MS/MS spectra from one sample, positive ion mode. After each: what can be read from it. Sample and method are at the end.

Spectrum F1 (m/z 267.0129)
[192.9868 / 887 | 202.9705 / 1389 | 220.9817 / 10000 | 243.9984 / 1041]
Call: Likely inorganic or metal-containing ion. Retention time: 36 s.

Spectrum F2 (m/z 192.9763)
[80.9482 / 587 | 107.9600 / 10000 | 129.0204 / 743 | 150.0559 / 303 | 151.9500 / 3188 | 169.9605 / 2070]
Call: Reads as calcium adduct ion (CaC3H4N3O3Na+). Retention time: 37 s.

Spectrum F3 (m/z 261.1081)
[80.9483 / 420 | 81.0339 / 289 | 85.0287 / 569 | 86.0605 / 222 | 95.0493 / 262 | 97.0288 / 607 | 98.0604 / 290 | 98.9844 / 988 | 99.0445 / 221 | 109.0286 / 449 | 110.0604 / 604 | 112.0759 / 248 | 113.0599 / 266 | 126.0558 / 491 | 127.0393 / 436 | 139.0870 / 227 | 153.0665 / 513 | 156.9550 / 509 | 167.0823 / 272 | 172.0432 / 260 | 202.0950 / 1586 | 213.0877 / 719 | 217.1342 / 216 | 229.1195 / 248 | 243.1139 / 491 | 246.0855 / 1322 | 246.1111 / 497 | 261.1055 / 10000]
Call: Fragments with one fitting formula: 167.0823 C8H11N2O2+, 153.0665 C7H9N2O2+, 139.0870 C7H11N2O+, 127.0393 C6H7O3+, 113.0599 C6H9O2+, 112.0759 C6H10NO+, 110.0604 C6H8NO+, 109.0286 C6H5O2+, 99.0445 C5H7O2+, 98.0604 C5H8NO+, 97.0288 C5H5O2+, 95.0493 C6H7O+, 86.0605 C4H8NO+, 85.0287 C4H5O2+, 81.0339 C5H5O+. Retention time: 39 s.

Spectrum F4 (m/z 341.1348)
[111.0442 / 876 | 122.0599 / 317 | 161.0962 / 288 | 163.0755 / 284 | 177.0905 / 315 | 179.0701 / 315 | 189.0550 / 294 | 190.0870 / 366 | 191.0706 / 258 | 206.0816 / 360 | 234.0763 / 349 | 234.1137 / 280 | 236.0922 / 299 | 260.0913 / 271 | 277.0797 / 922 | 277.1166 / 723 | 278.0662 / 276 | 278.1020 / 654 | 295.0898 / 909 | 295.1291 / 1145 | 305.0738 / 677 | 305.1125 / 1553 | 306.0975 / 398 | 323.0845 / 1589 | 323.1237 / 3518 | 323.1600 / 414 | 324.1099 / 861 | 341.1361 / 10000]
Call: C15H21N2O7+; most likely C15H20N2O7 as [M+H]+. No structure assigned. Likely class: Carboxylic acids and derivatives. Retention time: 63 s.
Peak formulas, by exact mass: 111.0442: C6H7O2+; 122.0599: C7H8NO+; 161.0962: C11H13O+ (C4H8N2O6 lost); 163.0755: C10H11O2+ (C5H10N2O5 lost); 177.0905: C11H13O2+ (C4H8N2O5 lost); 179.0701: C10H11O3+ (C5H10N2O4 lost); 189.0550: C11H9O3+ (C4H12N2O4 lost); 190.0870: C11H12NO2+ (C4H9NO5 lost); 191.0706: C11H11O3+ (C4H10N2O4 lost); 206.0816: C11H12NO3+ (C4H9NO4 lost); 234.0763: C12H12NO4+ (C3H9NO3 lost); 234.1137: C13H16NO3+ (C2H5NO4 lost); 236.0922: C12H14NO4+ (C3H7NO3 lost); 260.0913: C14H14NO4+ (CH7NO3 lost); 278.0662: C13H12NO6+ (C2H9NO lost); 278.1020: C14H16NO5+ (CH5NO2 lost); 295.1291: C14H19N2O5+ (CH2O2 lost); 305.1125: C15H17N2O5+ (2 H2O lost); 306.0975: C15H16NO6+ (H2O + NH3 lost); 323.1237: C15H19N2O6+ (H2O lost); 341.1361: C15H21N2O7+ (precursor)

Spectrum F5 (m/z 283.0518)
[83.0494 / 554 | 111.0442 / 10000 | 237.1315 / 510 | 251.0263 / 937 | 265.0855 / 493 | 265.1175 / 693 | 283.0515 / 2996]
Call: Ranked ion formulas (unconfirmed): C17H12ClO2+ 0.84. Assuming C17H12ClO2+: fragment formulas: 251.0263 C16H8ClO+, 111.0442 C6H7O2+, 83.0494 C5H7O+. Retention time: 71 s.

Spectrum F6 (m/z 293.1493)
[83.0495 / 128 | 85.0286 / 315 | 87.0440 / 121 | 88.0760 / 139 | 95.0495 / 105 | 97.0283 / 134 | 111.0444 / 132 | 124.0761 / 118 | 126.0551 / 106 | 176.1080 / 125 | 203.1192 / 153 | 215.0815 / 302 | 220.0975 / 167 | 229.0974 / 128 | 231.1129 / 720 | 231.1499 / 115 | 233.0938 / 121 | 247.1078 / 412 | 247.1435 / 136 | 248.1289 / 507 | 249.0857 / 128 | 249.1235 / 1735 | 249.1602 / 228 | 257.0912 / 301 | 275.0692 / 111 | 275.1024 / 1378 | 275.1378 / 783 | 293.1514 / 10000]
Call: Tentative composition C15H21N2O4+. Retention time: 73 s.
Peak formulas, by exact mass: 83.0495: C5H7O+; 85.0286: C4H5O2+; 87.0440: C4H7O2+; 88.0760: C4H10NO+; 95.0495: C6H7O+ (C9H14N2O3 lost); 97.0283: C5H5O2+ (C10H16N2O2 lost); 111.0444: C6H7O2+ (C9H14N2O2 lost); 124.0761: C7H10NO+ (C8H11NO3 lost); 126.0551: C6H8NO2+ (C9H13NO2 lost); 176.1080: C11H14NO+ (C4H7NO3 lost); 215.0815: C12H11N2O2+ (C3H10O2 lost); 220.0975: C12H14NO3+ (C3H7NO lost); 229.0974: C13H13N2O2+ (C2H8O2 lost); 231.1129: C13H15N2O2+ (C2H6O2 lost); 231.1499: C14H19N2O+ (CH2O3 lost); 247.1078: C13H15N2O3+ (C2H6O lost); 247.1435: C14H19N2O2+ (CH2O2 lost); 248.1289: C14H18NO3+ (CH3NO lost); 249.1235: C13H17N2O3+ (C2H4O lost); 249.1602: C14H21N2O2+ (CO2 lost); 293.1514: C15H21N2O4+ (precursor)

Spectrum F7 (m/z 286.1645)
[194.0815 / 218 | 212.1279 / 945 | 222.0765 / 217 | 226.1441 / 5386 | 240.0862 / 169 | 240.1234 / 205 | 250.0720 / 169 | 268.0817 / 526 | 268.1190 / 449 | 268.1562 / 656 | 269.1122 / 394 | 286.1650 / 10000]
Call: Tentative composition C14H24NO5+. Another ion of the same compound would help confirm this. Retention time: 83 s.
Peak formulas, by exact mass: 212.1279: C11H18NO3+ (C3H6O2 lost); 226.1441: C12H20NO3+ (C2H4O2 lost); 286.1650: C14H24NO5+ (precursor)

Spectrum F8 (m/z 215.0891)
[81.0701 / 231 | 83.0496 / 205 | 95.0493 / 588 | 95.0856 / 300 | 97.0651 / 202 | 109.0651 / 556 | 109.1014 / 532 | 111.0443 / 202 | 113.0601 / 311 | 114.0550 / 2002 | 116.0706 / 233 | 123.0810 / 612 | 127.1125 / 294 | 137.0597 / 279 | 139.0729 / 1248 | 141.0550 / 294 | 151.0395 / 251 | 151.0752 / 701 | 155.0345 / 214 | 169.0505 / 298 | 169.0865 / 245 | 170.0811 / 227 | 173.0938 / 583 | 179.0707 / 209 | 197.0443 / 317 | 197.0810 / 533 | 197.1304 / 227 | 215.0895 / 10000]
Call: Tentative composition C8H16NaO5+. This scan alone may not settle the call. Retention time: 98 s.

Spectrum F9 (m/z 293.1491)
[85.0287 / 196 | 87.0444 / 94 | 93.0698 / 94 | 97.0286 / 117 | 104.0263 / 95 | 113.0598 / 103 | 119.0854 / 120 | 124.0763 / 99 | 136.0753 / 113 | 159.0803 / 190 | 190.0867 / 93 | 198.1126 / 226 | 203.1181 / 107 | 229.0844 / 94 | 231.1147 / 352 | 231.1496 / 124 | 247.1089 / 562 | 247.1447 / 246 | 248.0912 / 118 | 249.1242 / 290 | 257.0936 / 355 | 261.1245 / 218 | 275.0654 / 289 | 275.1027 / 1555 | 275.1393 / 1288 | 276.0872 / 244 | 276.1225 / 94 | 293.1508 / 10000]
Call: Composition C15H21N2O4+; not identified further. Retention time: 118 s.
Peak formulas, by exact mass: 85.0287: C4H5O2+; 87.0444: C4H7O2+; 93.0698: C7H9+; 97.0286: C5H5O2+ (C10H16N2O2 lost); 113.0598: C6H9O2+ (C9H12N2O2 lost); 119.0854: C9H11+ (C6H10N2O4 lost); 124.0763: C7H10NO+ (C8H11NO3 lost); 136.0753: C8H10NO+ (C7H11NO3 lost); 159.0803: C11H11O+ (C4H10N2O3 lost); 190.0867: C11H12NO2+ (C4H9NO2 lost); 198.1126: C10H16NO3+ (C5H5NO lost); 203.1181: C12H15N2O+ (C3H6O3 lost); 231.1496: C14H19N2O+ (CH2O3 lost); 247.1089: C13H15N2O3+ (C2H6O lost); 247.1447: C14H19N2O2+ (CH2O2 lost); 248.0912: C13H14NO4+ (C2H7N lost); 249.1242: C13H17N2O3+ (C2H4O lost); 261.1245: C14H17N2O3+ (CH4O lost); 275.1393: C15H19N2O3+ (H2O lost); 276.1225: C15H18NO4+ (NH3 lost); 293.1508: C15H21N2O4+ (precursor)

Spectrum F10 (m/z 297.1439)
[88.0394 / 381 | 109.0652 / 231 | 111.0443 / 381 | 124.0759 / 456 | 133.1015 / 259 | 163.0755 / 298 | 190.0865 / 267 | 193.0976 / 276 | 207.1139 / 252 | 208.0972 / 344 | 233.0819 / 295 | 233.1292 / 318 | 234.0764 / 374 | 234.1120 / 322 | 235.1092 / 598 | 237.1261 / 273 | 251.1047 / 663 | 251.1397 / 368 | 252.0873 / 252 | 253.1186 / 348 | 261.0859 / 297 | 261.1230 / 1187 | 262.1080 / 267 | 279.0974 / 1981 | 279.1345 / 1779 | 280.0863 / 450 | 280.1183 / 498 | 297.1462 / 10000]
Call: Tentative composition C14H21N2O5+. Another ion of the same compound would help confirm this. Retention time: 121 s.
Peak formulas, by exact mass: 88.0394: C3H6NO2+; 109.0652: C7H9O+ (C7H12N2O4 lost); 111.0443: C6H7O2+ (C8H14N2O3 lost); 124.0759: C7H10NO+ (C7H11NO4 lost); 133.1015: C10H13+ (C4H8N2O5 lost); 163.0755: C10H11O2+ (C4H10N2O3 lost); 190.0865: C11H12NO2+ (C3H9NO3 lost); 193.0976: C10H13N2O2+ (C4H8O3 lost); 207.1139: C11H15N2O2+ (C3H6O3 lost); 208.0972: C11H14NO3+ (C3H7NO2 lost); 233.0819: C13H13O4+ (CH8N2O lost); 233.1292: C13H17N2O2+ (CH2O2 + H2O lost); 234.0764: C12H12NO4+ (C2H9NO lost); 234.1120: C13H16NO3+ (CH5NO2 lost); 251.1397: C13H19N2O3+ (CH2O2 lost); 252.0873: C12H14NO5+ (C2H7N lost); 253.1186: C12H17N2O4+ (C2H4O lost); 261.1230: C14H17N2O3+ (2 H2O lost); 262.1080: C14H16NO4+ (H2O + NH3 lost); 279.1345: C14H19N2O4+ (H2O lost); 280.1183: C14H18NO5+ (NH3 lost); 297.1462: C14H21N2O5+ (precursor)

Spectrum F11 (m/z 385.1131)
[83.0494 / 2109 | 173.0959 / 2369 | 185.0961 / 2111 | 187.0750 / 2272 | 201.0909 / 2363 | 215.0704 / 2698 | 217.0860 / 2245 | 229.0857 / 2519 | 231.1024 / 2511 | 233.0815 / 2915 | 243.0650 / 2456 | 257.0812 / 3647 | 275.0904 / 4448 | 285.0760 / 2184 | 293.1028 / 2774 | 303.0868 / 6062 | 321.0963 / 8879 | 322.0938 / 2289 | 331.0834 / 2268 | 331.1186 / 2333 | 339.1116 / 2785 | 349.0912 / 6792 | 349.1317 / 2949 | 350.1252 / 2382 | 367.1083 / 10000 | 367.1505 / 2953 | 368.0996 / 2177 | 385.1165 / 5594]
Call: C17H21O10+; most likely C17H20O10 as [M+H]+. No structure assigned. Retention time: 135 s.
Peak formulas, by exact mass: 83.0494: C5H7O+; 173.0959: C12H13O+; 185.0961: C13H13O+; 187.0750: C12H11O2+ (C5H10O8 lost); 201.0909: C13H13O2+ (C4H8O8 lost); 215.0704: C13H11O3+ (C4H10O7 lost); 217.0860: C13H13O3+ (C4H8O7 lost); 229.0857: C14H13O3+ (C3H8O7 lost); 231.1024: C14H15O3+ (C3H6O7 lost); 233.0815: C13H13O4+ (C4H8O6 lost); 243.0650: C14H11O4+ (C3H10O6 lost); 257.0812: C15H13O4+ (C2H8O6 lost); 285.0760: C16H13O5+ (CH8O5 lost); 293.1028: C15H17O6+ (C2H4O4 lost); 303.0868: C16H15O6+ (CH6O4 lost); 321.0963: C16H17O7+ (CH2O2 + H2O lost); 349.0912: C17H17O8+ (2 H2O lost); 385.1165: C17H21O10+ (precursor)

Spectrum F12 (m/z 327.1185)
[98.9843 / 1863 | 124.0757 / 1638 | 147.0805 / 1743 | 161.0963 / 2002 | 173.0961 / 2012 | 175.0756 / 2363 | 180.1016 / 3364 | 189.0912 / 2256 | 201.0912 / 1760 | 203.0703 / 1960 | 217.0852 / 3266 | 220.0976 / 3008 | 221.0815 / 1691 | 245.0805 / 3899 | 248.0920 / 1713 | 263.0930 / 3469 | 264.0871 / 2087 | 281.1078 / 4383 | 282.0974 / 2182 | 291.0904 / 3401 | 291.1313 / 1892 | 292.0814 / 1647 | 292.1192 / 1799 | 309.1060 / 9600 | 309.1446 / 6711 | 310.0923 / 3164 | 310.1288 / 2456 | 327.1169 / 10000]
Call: Composition C14H19N2O7+; not identified further. Retention time: 139 s.
Peak formulas, by exact mass: 124.0757: C7H10NO+; 147.0805: C10H11O+ (C4H8N2O6 lost); 161.0963: C11H13O+ (C3H6N2O6 lost); 173.0961: C12H13O+ (C2H6N2O6 lost); 175.0756: C11H11O2+ (C3H8N2O5 lost); 180.1016: C10H14NO2+ (C4H5NO5 lost); 189.0912: C12H13O2+ (C2H6N2O5 lost); 201.0912: C13H13O2+ (CH6N2O5 lost); 203.0703: C12H11O3+ (C2H8N2O4 lost); 220.0976: C12H14NO3+ (C2H5NO4 lost); 221.0815: C12H13O4+ (C2H6N2O3 lost); 248.0920: C13H14NO4+ (CH5NO3 lost); 264.0871: C13H14NO5+ (CH5NO2 lost); 282.0974: C13H16NO6+ (CH3NO lost); 292.0814: C14H14NO6+ (H2O + NH3 lost); 310.0923: C14H16NO7+ (NH3 lost); 327.1169: C14H19N2O7+ (precursor)

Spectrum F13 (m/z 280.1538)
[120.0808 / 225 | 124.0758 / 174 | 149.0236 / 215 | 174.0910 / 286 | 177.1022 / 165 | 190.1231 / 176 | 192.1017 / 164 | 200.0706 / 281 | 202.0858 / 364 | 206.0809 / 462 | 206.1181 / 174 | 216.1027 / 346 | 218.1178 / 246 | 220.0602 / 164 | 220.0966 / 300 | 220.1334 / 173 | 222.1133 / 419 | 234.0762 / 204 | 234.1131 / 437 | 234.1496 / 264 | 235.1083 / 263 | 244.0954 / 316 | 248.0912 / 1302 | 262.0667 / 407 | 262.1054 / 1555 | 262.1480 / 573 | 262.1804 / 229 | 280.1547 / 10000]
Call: Composition C15H22NO4+; not identified further. Retention time: 150 s.

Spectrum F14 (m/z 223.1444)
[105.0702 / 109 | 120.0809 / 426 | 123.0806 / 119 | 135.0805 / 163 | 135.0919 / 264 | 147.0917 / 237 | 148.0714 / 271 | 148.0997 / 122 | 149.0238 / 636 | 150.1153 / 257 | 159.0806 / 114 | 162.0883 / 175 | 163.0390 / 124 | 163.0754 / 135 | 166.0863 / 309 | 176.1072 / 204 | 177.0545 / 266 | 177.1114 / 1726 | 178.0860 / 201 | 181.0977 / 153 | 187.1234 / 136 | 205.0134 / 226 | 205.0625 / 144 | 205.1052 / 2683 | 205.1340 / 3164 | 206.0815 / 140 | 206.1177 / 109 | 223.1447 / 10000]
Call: Composition C12H19N2O2+; not identified further. Retention time: 157 s.

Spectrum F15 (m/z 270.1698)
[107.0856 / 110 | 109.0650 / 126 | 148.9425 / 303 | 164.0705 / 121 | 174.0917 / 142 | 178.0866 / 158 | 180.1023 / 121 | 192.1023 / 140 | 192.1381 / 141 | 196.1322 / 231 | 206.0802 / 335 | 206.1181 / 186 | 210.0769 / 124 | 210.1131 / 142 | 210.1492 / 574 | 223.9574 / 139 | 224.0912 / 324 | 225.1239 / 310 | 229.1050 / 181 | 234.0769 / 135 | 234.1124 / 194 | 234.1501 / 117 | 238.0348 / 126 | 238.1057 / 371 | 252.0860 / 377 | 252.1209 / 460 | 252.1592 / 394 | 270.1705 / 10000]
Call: Composition C14H24NO4+; not identified further. Another ion of the same compound would help confirm this. Retention time: 158 s.

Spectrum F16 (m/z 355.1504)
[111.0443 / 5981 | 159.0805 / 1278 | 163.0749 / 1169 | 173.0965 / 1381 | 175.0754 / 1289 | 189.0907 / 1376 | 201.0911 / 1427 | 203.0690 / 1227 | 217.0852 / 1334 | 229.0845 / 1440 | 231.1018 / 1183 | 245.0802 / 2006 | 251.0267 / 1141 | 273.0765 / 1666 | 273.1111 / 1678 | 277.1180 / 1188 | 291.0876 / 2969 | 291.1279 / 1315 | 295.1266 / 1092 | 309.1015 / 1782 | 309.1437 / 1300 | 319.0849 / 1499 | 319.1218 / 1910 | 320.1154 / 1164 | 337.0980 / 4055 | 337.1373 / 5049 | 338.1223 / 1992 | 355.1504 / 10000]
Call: Tentative composition C16H23N2O7+. Another ion of the same compound would help confirm this. Retention time: 158 s.
Peak formulas, by exact mass: 111.0443: C6H7O2+; 159.0805: C11H11O+ (C5H12N2O6 lost); 163.0749: C10H11O2+ (C6H12N2O5 lost); 173.0965: C12H13O+ (C4H10N2O6 lost); 175.0754: C11H11O2+ (C5H12N2O5 lost); 189.0907: C12H13O2+ (C4H10N2O5 lost); 201.0911: C13H13O2+ (C3H10N2O5 lost); 231.1018: C14H15O3+ (C2H8N2O4 lost); 245.0802: C14H13O4+ (C2H10N2O3 lost); 273.0765: C15H13O5+ (CH10N2O2 lost); 277.1180: C14H17N2O4+ (C2H6O3 lost); 291.0876: C15H15O6+ (CH8N2O lost); 309.1437: C15H21N2O5+ (CH2O2 lost); 355.1504: C16H23N2O7+ (precursor)

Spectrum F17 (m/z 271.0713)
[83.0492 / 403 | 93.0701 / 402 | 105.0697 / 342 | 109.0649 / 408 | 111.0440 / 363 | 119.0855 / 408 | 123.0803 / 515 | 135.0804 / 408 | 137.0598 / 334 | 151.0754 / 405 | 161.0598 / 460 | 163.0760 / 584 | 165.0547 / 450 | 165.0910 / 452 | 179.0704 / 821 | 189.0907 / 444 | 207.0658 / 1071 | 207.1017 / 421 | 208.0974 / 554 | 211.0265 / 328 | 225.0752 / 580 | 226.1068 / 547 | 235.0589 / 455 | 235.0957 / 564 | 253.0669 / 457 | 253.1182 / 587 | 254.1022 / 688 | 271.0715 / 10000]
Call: Losses from the precursor: HCl to 235.0957. Fragments with one fitting formula: 135.0804 C9H11O+, 123.0803 C8H11O+, 119.0855 C9H11+, 111.0440 C6H7O2+, 109.0649 C7H9O+, 105.0697 C8H9+, 93.0701 C7H9+, 83.0492 C5H7O+. Retention time: 163 s.

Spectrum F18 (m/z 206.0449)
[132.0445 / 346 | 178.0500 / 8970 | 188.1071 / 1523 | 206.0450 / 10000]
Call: [M+H]+ of C10H7NO4; best candidate, uncertain: xanthurenic acid, O=C(O)c1cc(O)c2cccc(O)c2n1. Likely class: Quinolines and derivatives. Retention time: 168 s.
Peak formulas, by exact mass: 178.0500: C9H8NO3+ (CO lost); 206.0450: C10H8NO4+ (precursor)
Possible structures for C10H7NO4 [M+H]+ (probability): 0.58 xanthurenic acid, O=C(O)c1cc(O)c2cccc(O)c2n1; 0.05 6-hydroxykynurenic acid, O=C(O)c1cc(=O)c2cc(O)ccc2[nH]1; 0.37 other

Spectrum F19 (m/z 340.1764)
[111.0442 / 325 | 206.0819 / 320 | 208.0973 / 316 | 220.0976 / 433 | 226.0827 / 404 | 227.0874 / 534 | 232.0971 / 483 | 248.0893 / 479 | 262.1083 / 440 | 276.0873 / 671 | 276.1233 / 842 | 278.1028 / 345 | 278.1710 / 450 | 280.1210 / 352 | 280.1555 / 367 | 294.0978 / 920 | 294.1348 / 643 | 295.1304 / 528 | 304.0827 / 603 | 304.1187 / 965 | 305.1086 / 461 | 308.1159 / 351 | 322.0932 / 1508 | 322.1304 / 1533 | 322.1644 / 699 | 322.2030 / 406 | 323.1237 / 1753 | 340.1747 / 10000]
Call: Losses from the precursor: C2H6O to 294.1348, C2H4O2 to 280.1555. Fragments with one fitting formula: 111.0442 C6H7O2+. Retention time: 171 s.

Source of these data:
Source given for the study: environmental samples
Instrument: Q-Exactive
Preparation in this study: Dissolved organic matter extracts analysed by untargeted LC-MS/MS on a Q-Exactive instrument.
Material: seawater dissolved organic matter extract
Method: Q-Exactive LC-MS/MS
Project: DOM Scripps Pier - 02162016
Keywords: dissolved organic matter, metabolomics, non-targted LC-MS/MS
